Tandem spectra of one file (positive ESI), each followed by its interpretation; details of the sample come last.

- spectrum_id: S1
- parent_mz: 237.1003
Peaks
    237.101 Th / 100 [C15H13N2O+ precursor]
    219.153 Th / 2
    219.092 Th / 25 [C15H11N2+]
    202.082 Th / 2
    201.081 Th / 14
    191.022 Th / 2
    183.068 Th / 12 [C12H9NO+•]
    178.123 Th / 4
    156.956 Th / 2
    128.985 Th / 2
    120.052 Th / 2
    118.980 Th / 2
    98.977 Th / 2
Annotation: Ion formula probably C15H13N2O+. A better scan would help confirm this. Elutes at 308 s.

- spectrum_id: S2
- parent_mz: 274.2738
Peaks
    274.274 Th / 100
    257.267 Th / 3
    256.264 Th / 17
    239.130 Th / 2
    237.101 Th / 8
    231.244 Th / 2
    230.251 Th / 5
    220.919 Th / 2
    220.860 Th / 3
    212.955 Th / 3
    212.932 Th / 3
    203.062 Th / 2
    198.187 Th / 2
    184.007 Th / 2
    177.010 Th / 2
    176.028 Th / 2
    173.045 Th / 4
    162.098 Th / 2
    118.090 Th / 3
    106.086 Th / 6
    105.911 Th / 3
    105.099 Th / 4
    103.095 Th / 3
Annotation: Composition C16H36NO2+; not identified further. Elutes at 318 s.

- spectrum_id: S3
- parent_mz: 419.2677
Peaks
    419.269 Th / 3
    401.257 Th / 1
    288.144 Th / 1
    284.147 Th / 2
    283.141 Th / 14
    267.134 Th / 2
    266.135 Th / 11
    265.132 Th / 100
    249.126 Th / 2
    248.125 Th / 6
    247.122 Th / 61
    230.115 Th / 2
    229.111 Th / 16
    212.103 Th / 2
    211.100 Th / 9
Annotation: Ranked ion formulas (unconfirmed): C19H39N4O4S+ (78% of fragment height). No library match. Elutes at 368 s.

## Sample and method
Organism or sample type: Homo sapiens
Instrument: maXis
Method: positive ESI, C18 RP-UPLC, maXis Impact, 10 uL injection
Clinical group: healthy
Extract: methanol-water (4:1)
Material: breast milk
